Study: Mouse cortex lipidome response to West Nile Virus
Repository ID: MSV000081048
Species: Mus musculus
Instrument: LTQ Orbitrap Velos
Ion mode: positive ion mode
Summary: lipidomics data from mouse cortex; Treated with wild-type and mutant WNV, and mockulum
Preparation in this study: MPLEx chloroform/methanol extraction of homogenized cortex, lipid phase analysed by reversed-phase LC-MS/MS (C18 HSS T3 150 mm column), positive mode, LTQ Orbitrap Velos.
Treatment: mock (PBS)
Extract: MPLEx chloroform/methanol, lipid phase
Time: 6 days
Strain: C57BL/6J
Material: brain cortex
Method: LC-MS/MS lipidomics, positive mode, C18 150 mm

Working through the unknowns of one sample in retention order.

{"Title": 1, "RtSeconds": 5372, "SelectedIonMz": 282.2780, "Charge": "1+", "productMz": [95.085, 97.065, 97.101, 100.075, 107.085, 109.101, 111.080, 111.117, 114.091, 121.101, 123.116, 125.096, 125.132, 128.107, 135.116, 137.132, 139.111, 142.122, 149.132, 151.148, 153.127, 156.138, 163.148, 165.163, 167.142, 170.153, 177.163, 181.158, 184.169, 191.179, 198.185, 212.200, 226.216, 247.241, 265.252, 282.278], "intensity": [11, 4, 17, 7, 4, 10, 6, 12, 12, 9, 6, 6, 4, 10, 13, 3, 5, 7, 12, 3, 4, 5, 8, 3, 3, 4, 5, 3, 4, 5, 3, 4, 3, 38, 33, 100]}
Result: A weak lead: FA 18:1 amide, C18H35NO, [M+H]+. Confidence 0.53.
Assigned peaks: 95.085 = C7H11+ | 97.065 = C6H9O+ | 97.101 = C7H13+ | 100.075 = C5H10NO+ | 107.085 = C8H11+ | 109.101 = C8H13+ | 111.080 = C7H11O+ | 111.117 = C8H15+ | 114.091 = C6H12NO+ | 121.101 = C9H13+ | 123.116 = C9H15+ | 125.096 = C8H13O+ | 125.132 = C9H17+ | 128.107 = C7H14NO+ | 135.116 = C10H15+ | 137.132 = C10H17+ | 139.111 = C9H15O+ | 142.122 = C8H16NO+ | 149.132 = C11H17+ | 151.148 = C11H19+ | 153.127 = C10H17O+ | 156.138 = C9H18NO+ | 165.163 = C12H21+ | 167.142 = C11H19O+ | 170.153 = C10H20NO+ | 181.158 = C12H21O+ | 184.169 = C11H22NO+ (C7H14 lost) | 198.185 = C12H24NO+ (C6H12 lost) | 212.200 = C13H26NO+ (C5H10 lost) | 226.216 = C14H28NO+ (C4H8 lost) | 247.241 = C18H31+ (H2O + NH3 lost) | 265.252 = C18H33O+ (NH3 lost) | 282.278 = C18H36NO+ (precursor)

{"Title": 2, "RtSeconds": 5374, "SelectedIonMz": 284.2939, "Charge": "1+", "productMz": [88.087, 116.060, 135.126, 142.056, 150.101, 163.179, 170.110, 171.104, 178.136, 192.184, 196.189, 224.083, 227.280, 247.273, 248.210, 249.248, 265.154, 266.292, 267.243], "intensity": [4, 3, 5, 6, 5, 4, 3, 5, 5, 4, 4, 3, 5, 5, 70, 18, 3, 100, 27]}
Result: Ion formula probably C18H38NO+.

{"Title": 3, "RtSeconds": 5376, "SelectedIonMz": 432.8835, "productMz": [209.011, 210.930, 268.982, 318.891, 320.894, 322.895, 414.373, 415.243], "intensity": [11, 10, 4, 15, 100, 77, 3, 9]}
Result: Likely inorganic or metal-containing ion. A better scan would help confirm this. Confidence 0.78.

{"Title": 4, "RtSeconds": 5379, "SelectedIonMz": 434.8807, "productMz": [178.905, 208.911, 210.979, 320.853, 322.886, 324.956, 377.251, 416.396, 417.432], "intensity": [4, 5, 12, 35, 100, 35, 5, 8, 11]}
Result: Likely inorganic or metal-containing ion. A better scan would help confirm this. Confidence 0.74.

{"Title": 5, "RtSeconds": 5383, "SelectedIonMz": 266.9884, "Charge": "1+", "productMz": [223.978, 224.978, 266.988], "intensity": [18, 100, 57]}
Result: Likely inorganic or metal-containing ion. Confidence 0.80.

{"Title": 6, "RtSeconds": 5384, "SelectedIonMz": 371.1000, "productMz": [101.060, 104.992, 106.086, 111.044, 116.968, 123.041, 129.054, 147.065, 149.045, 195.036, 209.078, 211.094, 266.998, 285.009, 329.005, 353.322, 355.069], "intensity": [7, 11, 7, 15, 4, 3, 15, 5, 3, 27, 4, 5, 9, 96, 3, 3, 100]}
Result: Likely siloxane background ion. Confidence 0.95.

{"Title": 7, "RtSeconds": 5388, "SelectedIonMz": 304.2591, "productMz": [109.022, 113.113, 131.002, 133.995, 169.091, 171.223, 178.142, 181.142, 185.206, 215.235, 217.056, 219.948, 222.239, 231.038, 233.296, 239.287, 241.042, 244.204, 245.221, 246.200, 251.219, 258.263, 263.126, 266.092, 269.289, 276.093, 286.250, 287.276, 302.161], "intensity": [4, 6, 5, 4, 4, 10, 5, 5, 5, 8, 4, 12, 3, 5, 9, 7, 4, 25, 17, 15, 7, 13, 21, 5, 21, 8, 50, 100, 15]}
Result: Ion formula C18H35NNaO+; adduct and structure open. Another ion of the same compound would help confirm this.

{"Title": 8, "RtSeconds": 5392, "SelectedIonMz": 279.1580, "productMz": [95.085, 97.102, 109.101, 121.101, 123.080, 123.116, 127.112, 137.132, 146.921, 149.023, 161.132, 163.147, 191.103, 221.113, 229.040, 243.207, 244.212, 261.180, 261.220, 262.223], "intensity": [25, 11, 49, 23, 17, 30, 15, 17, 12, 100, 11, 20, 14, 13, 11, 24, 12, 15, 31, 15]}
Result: C16H23O4+; most likely C16H22O4 as [M+H]+. No structure assigned. Confidence 0.92.
Assigned peaks: 95.085 = C7H11+ | 109.101 = C8H13+ | 121.101 = C9H13+ | 123.080 = C8H11O+ | 123.116 = C9H15+ | 127.112 = C8H15O+ | 137.132 = C10H17+ | 149.023 = C8H5O3+ | 161.132 = C12H17+ | 163.147 = C12H19+
Ranked candidates for C16H22O4 [M+H]+: 0.20 Dibutyl phthalate, CCCCOC(=O)c1ccccc1C(=O)OCCCC | 0.11 Diisobutyl phthalate, CC(C)COC(=O)c1ccccc1C(=O)OCC(C)C | 0.06 MEHP, CCCCC(CC)COC(=O)c1ccccc1C(=O)O | 0.04 Octyl hydrogen phthalate, CCCCCCCCOC(=O)c1ccccc1C(=O)O | 0.59 none of these
